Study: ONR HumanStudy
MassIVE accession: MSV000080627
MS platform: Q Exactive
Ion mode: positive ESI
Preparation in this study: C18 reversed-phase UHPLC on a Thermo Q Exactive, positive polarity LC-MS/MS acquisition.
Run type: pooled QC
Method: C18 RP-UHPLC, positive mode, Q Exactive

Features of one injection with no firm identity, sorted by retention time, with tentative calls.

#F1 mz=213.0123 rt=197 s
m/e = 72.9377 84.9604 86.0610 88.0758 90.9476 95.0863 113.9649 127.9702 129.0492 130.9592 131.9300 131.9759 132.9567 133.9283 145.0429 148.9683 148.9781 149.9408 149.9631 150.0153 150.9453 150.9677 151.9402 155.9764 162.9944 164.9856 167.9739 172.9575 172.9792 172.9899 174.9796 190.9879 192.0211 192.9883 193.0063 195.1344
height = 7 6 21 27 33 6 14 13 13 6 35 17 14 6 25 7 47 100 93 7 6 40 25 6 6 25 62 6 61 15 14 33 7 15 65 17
Reads as inorganic or metal-containing ion. (p = 0.80)

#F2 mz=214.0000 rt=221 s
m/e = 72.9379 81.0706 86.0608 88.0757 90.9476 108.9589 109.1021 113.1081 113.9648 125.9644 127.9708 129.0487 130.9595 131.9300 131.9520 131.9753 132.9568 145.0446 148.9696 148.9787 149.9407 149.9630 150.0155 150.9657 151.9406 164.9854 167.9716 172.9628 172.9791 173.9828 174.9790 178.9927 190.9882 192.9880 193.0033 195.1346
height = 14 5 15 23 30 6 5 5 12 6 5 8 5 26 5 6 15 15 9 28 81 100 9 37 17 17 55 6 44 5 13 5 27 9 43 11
Reads as inorganic or metal-containing ion. (p = 0.80)

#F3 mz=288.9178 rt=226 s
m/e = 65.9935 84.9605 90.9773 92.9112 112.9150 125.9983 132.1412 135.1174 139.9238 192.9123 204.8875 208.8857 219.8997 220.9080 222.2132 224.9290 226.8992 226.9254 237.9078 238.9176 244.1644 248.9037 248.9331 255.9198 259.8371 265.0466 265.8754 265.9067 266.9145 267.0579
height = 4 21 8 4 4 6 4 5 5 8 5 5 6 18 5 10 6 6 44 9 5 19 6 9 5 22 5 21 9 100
Reads as inorganic or metal-containing ion. (p = 0.80)

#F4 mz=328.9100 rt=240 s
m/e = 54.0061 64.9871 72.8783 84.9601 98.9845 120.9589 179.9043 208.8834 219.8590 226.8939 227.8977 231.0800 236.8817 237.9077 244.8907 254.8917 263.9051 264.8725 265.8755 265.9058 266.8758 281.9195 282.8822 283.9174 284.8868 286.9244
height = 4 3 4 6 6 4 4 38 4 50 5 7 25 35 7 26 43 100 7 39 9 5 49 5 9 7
Reads as inorganic or metal-containing ion. (p = 0.80)

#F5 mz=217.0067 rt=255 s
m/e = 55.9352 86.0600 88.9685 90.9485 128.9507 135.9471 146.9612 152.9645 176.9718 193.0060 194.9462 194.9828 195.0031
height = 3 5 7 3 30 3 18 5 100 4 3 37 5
Reads as inorganic or metal-containing ion. (p = 0.80)

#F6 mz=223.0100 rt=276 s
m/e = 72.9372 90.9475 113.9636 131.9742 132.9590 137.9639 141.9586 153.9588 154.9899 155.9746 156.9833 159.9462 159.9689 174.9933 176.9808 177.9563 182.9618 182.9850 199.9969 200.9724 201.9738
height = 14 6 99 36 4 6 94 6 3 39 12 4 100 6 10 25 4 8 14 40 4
Reads as inorganic or metal-containing ion. (p = 0.80)

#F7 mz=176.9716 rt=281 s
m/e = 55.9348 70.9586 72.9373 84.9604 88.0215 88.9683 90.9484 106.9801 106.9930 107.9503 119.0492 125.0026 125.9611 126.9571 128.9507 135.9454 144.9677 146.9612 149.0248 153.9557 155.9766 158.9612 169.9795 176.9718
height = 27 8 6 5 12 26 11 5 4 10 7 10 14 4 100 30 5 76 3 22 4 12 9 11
Reads as inorganic or metal-containing ion. (p = 0.80)

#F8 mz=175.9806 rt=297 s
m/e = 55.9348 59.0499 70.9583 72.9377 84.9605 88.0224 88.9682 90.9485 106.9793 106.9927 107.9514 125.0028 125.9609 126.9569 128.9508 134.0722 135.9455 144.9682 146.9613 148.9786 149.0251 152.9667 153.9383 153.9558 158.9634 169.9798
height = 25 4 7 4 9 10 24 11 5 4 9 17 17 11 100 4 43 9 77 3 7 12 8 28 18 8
Reads as inorganic or metal-containing ion. (p = 0.80)

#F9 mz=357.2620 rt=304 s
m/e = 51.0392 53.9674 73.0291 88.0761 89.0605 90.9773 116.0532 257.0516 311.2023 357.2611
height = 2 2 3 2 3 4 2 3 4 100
Composition C18H38NaO5+; not identified further. Another ion of the same compound would help confirm this.

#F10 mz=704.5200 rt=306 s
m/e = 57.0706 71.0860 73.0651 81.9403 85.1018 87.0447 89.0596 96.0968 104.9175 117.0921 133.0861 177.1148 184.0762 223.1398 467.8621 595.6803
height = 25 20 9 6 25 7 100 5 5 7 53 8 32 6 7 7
Candidate ion formulas, none certain: C38H75NO8P+ 0.59. Top candidate: [M+H]+ of C38H74NO8P. Assuming C38H75NO8P+: peaks explained: 184.0762 C12H10NO+, 117.0921 C6H13O2+, 87.0447 C4H7O2+, 85.1018 C6H13+, 73.0651 C4H9O+, 71.0860 C5H11+, 57.0706 C4H9+.

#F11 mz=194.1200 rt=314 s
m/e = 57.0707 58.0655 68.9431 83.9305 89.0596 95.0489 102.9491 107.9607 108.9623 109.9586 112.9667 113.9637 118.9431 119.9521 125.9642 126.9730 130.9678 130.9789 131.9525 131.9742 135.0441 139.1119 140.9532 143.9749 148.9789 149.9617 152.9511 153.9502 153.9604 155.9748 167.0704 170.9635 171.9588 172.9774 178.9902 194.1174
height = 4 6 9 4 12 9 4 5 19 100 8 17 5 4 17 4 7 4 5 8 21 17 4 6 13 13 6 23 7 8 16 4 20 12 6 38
Unknown.

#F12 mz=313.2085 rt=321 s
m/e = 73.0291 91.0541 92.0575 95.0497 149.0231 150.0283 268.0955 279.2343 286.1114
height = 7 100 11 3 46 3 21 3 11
Unknown.

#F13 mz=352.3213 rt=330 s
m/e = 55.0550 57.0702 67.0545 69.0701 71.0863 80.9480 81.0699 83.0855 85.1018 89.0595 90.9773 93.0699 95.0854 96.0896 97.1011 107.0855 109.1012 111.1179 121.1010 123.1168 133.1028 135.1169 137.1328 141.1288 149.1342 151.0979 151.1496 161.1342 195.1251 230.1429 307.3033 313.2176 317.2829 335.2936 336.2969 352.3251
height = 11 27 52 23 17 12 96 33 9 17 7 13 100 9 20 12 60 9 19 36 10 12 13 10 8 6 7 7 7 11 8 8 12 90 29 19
Tentatively the lipid FA 22:3 (C22H38O2, [M+NH4]+). (p = 0.52).
Assigned peaks: 55.0550: C4H7+; 57.0702: C4H9+; 67.0545: C5H7+; 69.0701: C5H9+; 71.0863: C5H11+; 81.0699: C6H9+; 83.0855: C6H11+; 85.1018: C6H13+; 93.0699: C7H9+; 95.0854: C7H11+; 97.1011: C7H13+; 107.0855: C8H11+; 109.1012: C8H13+; 111.1179: C8H15+; 121.1010: C9H13+; 123.1168: C9H15+; 135.1169: C10H15+; 137.1328: C10H17+; 317.2829: C22H37O+ (H2O + NH3 lost); 335.2936: C22H39O2+ (NH3 lost); 352.3251: C22H42NO2+ (precursor)

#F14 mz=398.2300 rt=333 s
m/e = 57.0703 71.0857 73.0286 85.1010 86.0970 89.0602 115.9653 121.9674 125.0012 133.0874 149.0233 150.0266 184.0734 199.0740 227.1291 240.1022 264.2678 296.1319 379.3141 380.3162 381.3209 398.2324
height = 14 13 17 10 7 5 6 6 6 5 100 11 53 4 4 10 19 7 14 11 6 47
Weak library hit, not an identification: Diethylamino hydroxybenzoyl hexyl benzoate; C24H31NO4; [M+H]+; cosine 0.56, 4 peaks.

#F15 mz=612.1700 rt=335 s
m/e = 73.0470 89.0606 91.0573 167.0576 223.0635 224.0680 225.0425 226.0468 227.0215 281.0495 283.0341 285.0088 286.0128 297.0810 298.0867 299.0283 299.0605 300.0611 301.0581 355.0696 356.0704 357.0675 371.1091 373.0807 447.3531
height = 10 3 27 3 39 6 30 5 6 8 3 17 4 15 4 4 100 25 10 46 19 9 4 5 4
Reads as siloxane background ion. (p = 0.95)
